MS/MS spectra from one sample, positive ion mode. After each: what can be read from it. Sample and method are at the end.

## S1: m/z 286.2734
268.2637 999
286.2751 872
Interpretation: Likely formula C17H35NO2 ([M+H]+, ion C17H36NO2+). Estimated probability 0.82. Retention time: 533 s.
Assigned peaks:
  m/z 286.2751 precursor
  m/z 268.2637 C17H34NO+ loss of H2O

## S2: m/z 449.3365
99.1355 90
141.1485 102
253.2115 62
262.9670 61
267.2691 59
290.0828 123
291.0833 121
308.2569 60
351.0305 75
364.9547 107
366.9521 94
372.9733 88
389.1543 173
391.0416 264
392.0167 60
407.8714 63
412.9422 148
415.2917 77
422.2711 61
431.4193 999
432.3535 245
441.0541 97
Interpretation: Composition C26H45N2O4+; not identified further. A better scan would help confirm this. Some main peaks are unassigned, so the spectrum may be mixed. Retention time: 634 s.

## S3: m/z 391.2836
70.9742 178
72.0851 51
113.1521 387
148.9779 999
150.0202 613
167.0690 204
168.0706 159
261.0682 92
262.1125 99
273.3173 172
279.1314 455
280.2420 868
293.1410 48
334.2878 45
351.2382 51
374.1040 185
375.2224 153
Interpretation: Composition C24H39O4+; not identified further. A better scan would help confirm this. Some main peaks are unassigned, so the spectrum may be mixed. Retention time: 618 s.

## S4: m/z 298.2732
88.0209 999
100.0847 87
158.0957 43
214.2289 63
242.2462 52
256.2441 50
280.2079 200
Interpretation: Composition C18H36NO2+; not identified further. Retention time: 556 s.

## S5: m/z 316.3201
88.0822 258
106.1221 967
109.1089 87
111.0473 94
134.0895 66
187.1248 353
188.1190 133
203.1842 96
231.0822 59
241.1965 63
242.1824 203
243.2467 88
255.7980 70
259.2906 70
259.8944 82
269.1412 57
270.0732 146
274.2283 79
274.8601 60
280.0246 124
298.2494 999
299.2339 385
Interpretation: Tentative composition C19H42NO2+. Retention time: 574 s.

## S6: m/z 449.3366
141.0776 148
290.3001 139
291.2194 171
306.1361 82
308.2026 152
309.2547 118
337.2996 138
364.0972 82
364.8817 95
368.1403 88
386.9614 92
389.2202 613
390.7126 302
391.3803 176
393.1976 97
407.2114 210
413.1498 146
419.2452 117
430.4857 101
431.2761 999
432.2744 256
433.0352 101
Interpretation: Tentative composition C26H45N2O4+. A better scan would help confirm this. Some main peaks are unassigned, so the spectrum may be mixed. Retention time: 657 s.

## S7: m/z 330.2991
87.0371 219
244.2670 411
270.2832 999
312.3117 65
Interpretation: Tentative composition C19H40NO3+. Some main peaks are unassigned, so the spectrum may be mixed. Retention time: 553 s.

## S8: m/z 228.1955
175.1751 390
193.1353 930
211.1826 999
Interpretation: Tentative composition C13H26NO2+. Some main peaks are unassigned, so the spectrum may be mixed. Retention time: 579 s.

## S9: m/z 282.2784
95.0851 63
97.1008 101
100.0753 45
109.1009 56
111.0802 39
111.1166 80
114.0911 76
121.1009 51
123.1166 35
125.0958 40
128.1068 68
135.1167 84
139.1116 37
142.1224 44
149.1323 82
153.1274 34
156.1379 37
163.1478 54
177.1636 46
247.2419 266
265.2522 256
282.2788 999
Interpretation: Tentatively the lipid FA 18:1 amide (C18H35NO, [M+H]+). Estimated probability 0.61. Retention time: 574 s.
Assigned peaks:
  m/z 282.2788 precursor
  m/z 265.2522 C18H33O+ loss of NH3
  m/z 247.2419 C18H31+ loss of H2O + NH3
  m/z 156.1379 C9H18NO+
  m/z 153.1274 C10H17O+
  m/z 149.1323 C11H17+
  m/z 142.1224 C8H16NO+
  m/z 139.1116 C9H15O+
  m/z 135.1167 C10H15+
  m/z 128.1068 C7H14NO+
  m/z 125.0958 C8H13O+
  m/z 123.1166 C9H15+
  m/z 121.1009 C9H13+
  m/z 114.0911 C6H12NO+
  m/z 111.1166 C8H15+
  m/z 111.0802 C7H11O+
  m/z 109.1009 C8H13+
  m/z 100.0753 C5H10NO+
  m/z 97.1008 C7H13+
  m/z 95.0851 C7H11+

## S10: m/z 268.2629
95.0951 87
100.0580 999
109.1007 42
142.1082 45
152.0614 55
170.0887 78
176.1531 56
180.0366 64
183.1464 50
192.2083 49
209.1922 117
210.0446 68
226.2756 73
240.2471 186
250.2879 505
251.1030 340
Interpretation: Tentative composition C17H34NO+. A better scan would help confirm this. Some main peaks are unassigned, so the spectrum may be mixed. Retention time: 570 s.

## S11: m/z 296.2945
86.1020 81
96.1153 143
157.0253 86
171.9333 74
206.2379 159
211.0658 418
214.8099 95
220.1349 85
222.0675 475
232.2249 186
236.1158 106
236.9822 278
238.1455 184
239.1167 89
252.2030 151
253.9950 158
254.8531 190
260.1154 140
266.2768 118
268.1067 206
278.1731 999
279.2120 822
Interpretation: Tentative composition C19H38NO+. A better scan would help confirm this. Retention time: 652 s.

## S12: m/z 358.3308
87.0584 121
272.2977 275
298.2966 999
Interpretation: Tentative composition C21H44NO3+. A better scan would help confirm this. Some main peaks are unassigned, so the spectrum may be mixed. Retention time: 638 s.

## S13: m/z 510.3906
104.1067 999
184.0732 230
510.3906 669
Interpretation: Likely the lipid LPC O-18:0 (C26H56NO6P, [M+H]+). Estimated probability 0.76. Retention time: 591 s.
Assigned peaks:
  m/z 510.3906 precursor
  m/z 184.0732 C5H15NO4P+
  m/z 104.1067 C5H14NO+

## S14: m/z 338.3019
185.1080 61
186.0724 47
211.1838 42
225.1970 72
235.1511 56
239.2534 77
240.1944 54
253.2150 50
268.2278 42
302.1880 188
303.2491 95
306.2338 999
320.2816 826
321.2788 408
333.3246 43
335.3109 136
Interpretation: Tentative composition C19H41NNaO2+. Another ion of the same compound would help confirm this. Retention time: 552 s.

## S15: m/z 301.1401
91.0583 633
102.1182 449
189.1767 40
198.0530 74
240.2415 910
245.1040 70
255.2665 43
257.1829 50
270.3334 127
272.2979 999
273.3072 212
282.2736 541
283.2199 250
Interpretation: Tentative composition C16H22NaO4+. A better scan would help confirm this. Some main peaks are unassigned, so the spectrum may be mixed. Retention time: 545 s.

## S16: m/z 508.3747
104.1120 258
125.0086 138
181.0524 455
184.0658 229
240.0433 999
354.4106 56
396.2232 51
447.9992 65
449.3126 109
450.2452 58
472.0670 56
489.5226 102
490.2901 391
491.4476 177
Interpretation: Tentative composition C26H55NO6P+. Retention time: 584 s.

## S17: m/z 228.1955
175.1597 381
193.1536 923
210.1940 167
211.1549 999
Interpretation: Tentative composition C13H26NO2+. A better scan would help confirm this. Some main peaks are unassigned, so the spectrum may be mixed. Retention time: 613 s.

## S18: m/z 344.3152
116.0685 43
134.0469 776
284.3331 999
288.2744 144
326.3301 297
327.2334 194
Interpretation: Composition C20H42NO3+; not identified further. Retention time: 656 s.

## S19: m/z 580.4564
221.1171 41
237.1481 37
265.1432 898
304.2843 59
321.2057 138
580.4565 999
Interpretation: Tentative composition C34H62NO6+. A better scan would help confirm this. Estimated probability 0.69. Retention time: 594 s.
Assigned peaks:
  m/z 580.4565 precursor
  m/z 321.2057 C19H29O4+
  m/z 304.2843 C17H38NO3+
  m/z 265.1432 C15H21O4+
  m/z 237.1481 C14H21O3+
  m/z 221.1171 C13H17O3+

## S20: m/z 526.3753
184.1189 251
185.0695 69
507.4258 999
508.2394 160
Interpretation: Tentative composition C26H55NO7P+. The selected precursor is its M+2 isotope peak. Retention time: 539 s.

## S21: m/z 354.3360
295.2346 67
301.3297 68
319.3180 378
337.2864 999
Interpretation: Composition C22H44NO2+; not identified further. A better scan would help confirm this. Some main peaks are unassigned, so the spectrum may be mixed. Retention time: 528 s.

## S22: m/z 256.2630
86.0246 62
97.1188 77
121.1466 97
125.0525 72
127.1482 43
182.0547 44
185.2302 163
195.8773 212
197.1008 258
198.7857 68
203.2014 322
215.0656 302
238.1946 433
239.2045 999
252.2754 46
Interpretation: Tentative composition C16H34NO+. Some main peaks are unassigned, so the spectrum may be mixed. Retention time: 566 s.

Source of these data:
Organism or sample type: Homo sapiens
Study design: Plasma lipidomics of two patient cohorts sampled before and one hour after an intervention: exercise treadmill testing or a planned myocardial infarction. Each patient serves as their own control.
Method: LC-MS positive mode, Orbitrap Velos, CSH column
Material: plasma
Extract: modified Folch chloroform/methanol
Project: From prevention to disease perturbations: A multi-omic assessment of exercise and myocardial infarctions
